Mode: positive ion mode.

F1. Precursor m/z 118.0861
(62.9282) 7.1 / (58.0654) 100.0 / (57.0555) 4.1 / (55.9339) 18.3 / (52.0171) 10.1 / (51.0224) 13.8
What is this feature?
Tentative composition C5H12NO2+. Estimated probability 0.86. It comes off at 0.1 min.
Peak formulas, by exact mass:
- 51.0224: C4H3+
- 52.0171: C3H2N+
- 58.0654: C3H8N+

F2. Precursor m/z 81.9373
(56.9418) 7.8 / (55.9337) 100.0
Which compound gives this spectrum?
Reads as inorganic or metal-containing ion. Estimated probability 0.80. It comes off at 0.4 min.

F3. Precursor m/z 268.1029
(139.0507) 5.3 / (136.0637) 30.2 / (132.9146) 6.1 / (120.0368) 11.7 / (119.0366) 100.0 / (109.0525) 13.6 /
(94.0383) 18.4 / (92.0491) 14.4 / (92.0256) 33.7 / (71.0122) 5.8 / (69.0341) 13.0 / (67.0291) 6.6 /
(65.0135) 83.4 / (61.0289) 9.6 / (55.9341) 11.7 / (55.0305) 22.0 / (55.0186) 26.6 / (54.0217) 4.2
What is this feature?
[M+H]+ of C10H13N5O4, probably Adenosine, Nc1ncnc2c1ncn2C1OC(CO)C(O)C1O. Likely class: Purine nucleosides. This scan alone may not settle the call. Estimated probability 0.74. It comes off at 0.5 min.
Peak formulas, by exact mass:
- 55.0186: C3H3O+
- 55.0305: C2H3N2+
- 61.0289: C2H5O2+
- 65.0135: C3HN2+
- 67.0291: C3H3N2+
- 69.0341: C4H5O+
- 71.0122: C3H3O2+
- 92.0491: C6H6N+
- 94.0383: C4H4N3+
- 139.0507: C6H7N2O2+
Chance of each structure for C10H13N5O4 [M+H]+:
- Adenosine, Nc1ncnc2c1ncn2C1OC(CO)C(O)C1O 74%
- not listed 26%

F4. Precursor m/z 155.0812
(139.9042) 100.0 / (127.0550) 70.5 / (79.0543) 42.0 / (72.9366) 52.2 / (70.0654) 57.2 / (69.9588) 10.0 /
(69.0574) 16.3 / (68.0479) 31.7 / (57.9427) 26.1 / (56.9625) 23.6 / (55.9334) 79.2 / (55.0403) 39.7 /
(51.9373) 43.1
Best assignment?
Tentative composition C7H11N2O2+. Some main peaks are unassigned, so the spectrum may be mixed. It comes off at 0.5 min.

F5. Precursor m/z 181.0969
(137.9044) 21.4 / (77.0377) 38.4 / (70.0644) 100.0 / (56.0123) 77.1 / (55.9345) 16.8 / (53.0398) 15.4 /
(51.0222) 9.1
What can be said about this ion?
Composition C9H13N2O2+; not identified further. This scan alone may not settle the call. Estimated probability 0.96. It comes off at 0.6 min.
Peak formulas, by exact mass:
- 51.0222: C4H3+
- 53.0398: C4H5+
- 56.0123: C2H2NO+
- 70.0644: C4H8N+
- 77.0377: C6H5+

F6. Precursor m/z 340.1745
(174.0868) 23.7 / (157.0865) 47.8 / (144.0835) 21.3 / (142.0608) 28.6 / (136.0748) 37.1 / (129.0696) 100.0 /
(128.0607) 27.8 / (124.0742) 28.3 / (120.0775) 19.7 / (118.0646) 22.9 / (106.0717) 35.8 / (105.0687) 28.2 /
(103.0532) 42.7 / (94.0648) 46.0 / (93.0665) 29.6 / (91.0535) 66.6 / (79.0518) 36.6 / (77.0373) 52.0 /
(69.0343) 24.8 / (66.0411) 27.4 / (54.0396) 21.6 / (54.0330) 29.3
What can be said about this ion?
Tentative composition C17H26NO6+. This ion alone may not settle the call. Estimated probability 0.61. It comes off at 0.7 min.
Peak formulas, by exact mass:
- 54.0330: C3H4N+
- 69.0343: C4H5O+
- 77.0373: C6H5+
- 91.0535: C7H7+
- 94.0648: C6H8N+
- 103.0532: C8H7+
- 105.0687: C8H9+
- 118.0646: C8H8N+
- 124.0742: C7H10NO+
- 129.0696: C10H9+
- 136.0748: C8H10NO+
- 157.0865: C8H13O3+

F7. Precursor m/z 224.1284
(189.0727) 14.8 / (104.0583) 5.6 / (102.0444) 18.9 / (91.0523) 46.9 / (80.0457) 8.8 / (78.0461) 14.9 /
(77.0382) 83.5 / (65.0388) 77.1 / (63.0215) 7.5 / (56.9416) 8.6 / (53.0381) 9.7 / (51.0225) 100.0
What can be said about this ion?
Tentative composition C12H18NO3+. This scan alone may not settle the call. Estimated probability 0.84. It comes off at 0.7 min.
Peak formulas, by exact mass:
- 51.0225: C4H3+
- 53.0381: C4H5+
- 63.0215: C5H3+
- 65.0388: C5H5+
- 77.0382: C6H5+
- 91.0523: C7H7+

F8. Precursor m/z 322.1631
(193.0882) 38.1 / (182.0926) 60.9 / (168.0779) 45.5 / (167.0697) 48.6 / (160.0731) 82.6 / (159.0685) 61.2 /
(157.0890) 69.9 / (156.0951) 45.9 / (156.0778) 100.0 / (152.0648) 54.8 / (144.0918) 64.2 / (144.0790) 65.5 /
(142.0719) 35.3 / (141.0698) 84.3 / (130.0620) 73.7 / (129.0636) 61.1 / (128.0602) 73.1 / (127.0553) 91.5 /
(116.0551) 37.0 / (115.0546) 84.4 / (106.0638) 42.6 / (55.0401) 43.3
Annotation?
Tentative composition C17H24NO5+. Estimated probability 0.57. It comes off at 0.7 min.
Peak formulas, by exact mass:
- 106.0638: C7H8N+
- 115.0546: C9H7+
- 127.0553: C10H7+
- 141.0698: C11H9+
- 144.0790: C10H10N+
- 167.0697: C9H11O3+

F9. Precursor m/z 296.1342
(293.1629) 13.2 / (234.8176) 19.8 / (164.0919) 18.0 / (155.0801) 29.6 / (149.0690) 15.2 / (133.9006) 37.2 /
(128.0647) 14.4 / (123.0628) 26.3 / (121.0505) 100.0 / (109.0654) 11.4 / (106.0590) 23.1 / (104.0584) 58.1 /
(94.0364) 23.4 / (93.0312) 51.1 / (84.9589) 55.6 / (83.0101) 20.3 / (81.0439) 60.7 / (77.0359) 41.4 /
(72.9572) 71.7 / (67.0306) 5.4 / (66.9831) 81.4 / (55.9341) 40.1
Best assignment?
[M+H]+ of C12H17N5O4, probably N6,N6-Dimethyladenosine, CN(C)c1ncnc2c1ncn2C1OC(CO)C(O)C1O. This scan alone may not settle the call. Estimated probability 0.77. It comes off at 0.7 min.
Peak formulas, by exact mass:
- 81.0439: C4H5N2+
- 109.0654: C7H9O+
- 155.0801: C7H11N2O2+
- 164.0919: C7H10N5+
Chance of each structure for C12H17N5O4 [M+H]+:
- N6,N6-Dimethyladenosine, CN(C)c1ncnc2c1ncn2C1OC(CO)C(O)C1O 77%
- not listed 23%

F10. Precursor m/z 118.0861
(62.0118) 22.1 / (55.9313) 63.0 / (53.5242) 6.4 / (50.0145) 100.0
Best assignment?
Composition C5H12NO2+; not identified further. Estimated probability 0.95. It comes off at 0.9 min.

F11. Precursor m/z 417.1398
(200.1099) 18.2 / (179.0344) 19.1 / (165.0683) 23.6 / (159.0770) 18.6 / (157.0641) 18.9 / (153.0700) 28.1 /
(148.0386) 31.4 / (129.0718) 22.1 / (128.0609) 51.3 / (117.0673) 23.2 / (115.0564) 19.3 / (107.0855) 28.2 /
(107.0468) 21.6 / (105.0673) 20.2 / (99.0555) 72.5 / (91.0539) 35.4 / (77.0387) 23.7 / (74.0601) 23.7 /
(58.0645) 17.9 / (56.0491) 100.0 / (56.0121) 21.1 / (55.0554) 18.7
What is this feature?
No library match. No confident formula. Small ions: 107.0855 C8H11+, 99.0555 C4H7N2O+, 77.0387 C6H5+, 74.0601 C3H8NO+, 58.0645 C3H8N+, 56.0491 C3H6N+, 56.0121 C2H2NO+, 55.0554 C4H7+. It comes off at 0.9 min.

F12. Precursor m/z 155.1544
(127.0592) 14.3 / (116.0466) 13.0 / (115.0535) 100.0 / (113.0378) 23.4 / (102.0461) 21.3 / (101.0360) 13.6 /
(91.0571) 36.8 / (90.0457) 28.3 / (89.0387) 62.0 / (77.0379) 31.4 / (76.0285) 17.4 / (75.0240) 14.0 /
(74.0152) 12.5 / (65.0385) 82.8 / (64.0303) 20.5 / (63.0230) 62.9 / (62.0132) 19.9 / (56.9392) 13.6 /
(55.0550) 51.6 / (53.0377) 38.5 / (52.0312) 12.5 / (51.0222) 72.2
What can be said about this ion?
Tentative composition C9H19N2+. It comes off at 0.9 min.

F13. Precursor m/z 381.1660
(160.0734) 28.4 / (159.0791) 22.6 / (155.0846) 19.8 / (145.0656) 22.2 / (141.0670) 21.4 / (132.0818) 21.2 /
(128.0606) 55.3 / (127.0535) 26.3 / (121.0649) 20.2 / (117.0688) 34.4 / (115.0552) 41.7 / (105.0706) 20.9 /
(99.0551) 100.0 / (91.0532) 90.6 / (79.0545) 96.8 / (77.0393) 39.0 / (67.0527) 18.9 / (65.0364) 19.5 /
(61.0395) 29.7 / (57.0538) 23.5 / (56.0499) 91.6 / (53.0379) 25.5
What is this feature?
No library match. No confident formula. Small ions: 99.0551 C4H7N2O+, 79.0545 C6H7+, 56.0499 C3H6N+. It comes off at 1.0 min.

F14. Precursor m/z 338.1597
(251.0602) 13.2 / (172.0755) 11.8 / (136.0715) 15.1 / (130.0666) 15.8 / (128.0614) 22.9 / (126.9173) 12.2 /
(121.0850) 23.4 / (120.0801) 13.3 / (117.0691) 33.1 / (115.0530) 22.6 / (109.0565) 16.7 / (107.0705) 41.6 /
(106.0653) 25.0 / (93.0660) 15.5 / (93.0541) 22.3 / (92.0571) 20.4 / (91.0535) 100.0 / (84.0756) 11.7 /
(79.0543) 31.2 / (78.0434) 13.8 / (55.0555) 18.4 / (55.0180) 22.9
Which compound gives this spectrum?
Tentative composition C17H24NO6+. This scan alone may not settle the call. Estimated probability 0.78. It comes off at 1.0 min.
Peak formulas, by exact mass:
- 55.0180: C3H3O+
- 55.0555: C4H7+
- 79.0543: C6H7+
- 91.0535: C7H7+
- 93.0541: C3H9O3+
- 106.0653: C7H8N+
- 107.0705: C4H11O3+
- 115.0530: C9H7+
- 117.0691: C9H9+
- 120.0801: C8H10N+
- 121.0850: C5H13O3+
- 172.0755: C11H10NO+

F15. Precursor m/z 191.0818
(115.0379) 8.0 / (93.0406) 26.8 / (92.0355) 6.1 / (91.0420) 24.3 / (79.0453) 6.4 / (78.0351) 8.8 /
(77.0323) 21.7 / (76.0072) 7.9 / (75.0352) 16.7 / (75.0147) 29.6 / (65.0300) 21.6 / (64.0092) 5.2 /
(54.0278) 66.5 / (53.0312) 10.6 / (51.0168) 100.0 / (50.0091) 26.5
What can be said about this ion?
Composition C10H11N2O2+; not identified further. This scan alone may not settle the call. Some main peaks are unassigned, so the spectrum may be mixed. It comes off at 1.1 min.

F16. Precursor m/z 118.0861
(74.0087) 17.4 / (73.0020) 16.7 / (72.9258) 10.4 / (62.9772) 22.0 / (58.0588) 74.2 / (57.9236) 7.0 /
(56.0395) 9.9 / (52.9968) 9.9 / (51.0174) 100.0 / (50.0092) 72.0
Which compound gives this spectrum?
Composition C5H12NO2+; not identified further. This scan alone may not settle the call. Some main peaks are unassigned, so the spectrum may be mixed. It comes off at 1.1 min.

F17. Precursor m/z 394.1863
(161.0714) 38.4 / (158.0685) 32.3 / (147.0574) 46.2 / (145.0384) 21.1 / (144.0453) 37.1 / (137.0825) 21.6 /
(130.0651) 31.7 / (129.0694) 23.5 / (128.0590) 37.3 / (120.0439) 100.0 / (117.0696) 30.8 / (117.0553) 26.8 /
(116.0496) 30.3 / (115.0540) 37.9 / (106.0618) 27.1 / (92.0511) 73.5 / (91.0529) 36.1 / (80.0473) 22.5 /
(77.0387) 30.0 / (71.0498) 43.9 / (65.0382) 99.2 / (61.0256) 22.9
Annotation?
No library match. No confident formula. Small ions: 130.0651 C9H8N+, 117.0696 C9H9+, 116.0496 C8H6N+, 115.0540 C9H7+, 77.0387 C6H5+. Possible markers: 130.0651 (indole methylene). It comes off at 1.3 min.

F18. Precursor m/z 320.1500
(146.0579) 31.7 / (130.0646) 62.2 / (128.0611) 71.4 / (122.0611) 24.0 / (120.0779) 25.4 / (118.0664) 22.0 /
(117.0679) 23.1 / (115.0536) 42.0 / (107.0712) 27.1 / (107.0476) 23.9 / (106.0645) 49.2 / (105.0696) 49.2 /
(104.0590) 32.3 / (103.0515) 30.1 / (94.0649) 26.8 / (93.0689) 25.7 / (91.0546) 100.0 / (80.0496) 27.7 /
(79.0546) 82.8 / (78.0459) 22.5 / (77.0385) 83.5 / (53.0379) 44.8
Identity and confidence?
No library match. Candidate ion formulas, none certain: C17H22NO5+ (score 0.30, explains 91%). Small ions: 105.0696 C8H9+, 94.0649 C6H8N+, 91.0546 C7H7+, 80.0496 C5H6N+, 79.0546 C6H7+, 77.0385 C6H5+. Possible markers: 91.0546 (benzyl or tropylium). It comes off at 1.3 min.

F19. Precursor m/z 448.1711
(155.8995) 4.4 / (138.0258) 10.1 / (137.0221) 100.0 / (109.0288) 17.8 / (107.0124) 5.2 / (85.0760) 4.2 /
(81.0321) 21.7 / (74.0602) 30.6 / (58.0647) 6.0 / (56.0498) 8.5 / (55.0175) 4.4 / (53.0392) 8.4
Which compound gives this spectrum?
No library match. Candidate ion formulas, none certain: C22H30N3O3S2+ (score 0.12, explains 90%). Small ions: 74.0602 C3H8NO+, 58.0647 C3H8N+, 56.0498 C3H6N+, 53.0392 C4H5+. It comes off at 1.3 min.

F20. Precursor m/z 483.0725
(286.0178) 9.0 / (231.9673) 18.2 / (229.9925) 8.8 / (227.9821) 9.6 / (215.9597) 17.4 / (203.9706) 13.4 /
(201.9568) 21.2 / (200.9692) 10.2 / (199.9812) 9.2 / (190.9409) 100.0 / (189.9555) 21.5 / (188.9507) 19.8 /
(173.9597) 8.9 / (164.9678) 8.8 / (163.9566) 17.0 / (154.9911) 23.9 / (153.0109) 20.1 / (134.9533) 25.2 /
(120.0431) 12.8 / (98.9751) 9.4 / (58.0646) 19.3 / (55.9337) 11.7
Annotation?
Reads as inorganic or metal-containing ion. This scan alone may not settle the call. Estimated probability 0.78. It comes off at 1.3 min.

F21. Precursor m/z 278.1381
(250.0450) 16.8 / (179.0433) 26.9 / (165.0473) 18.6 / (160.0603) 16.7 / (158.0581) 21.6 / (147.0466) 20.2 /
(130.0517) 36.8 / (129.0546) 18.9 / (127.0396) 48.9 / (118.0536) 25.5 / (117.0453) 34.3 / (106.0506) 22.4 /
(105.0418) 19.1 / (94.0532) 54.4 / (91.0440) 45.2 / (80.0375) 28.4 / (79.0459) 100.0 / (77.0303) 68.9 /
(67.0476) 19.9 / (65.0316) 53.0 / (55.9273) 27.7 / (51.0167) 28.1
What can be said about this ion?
Composition C15H20NO4+; not identified further. This scan alone may not settle the call. Some main peaks are unassigned, so the spectrum may be mixed. It comes off at 1.3 min.

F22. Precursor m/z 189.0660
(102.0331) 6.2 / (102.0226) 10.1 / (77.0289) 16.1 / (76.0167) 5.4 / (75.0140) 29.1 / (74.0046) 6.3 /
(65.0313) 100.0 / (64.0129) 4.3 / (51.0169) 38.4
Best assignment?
Composition C10H9N2O2+; not identified further. This scan alone may not settle the call. Some main peaks are unassigned, so the spectrum may be mixed. It comes off at 1.4 min.

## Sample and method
Source: Antarctic bacteria
Acquired on: Agilent QTOF
Preparation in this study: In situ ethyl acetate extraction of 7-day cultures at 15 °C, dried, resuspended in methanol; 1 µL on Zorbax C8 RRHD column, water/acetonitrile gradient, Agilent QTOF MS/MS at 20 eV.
Medium: ES
Data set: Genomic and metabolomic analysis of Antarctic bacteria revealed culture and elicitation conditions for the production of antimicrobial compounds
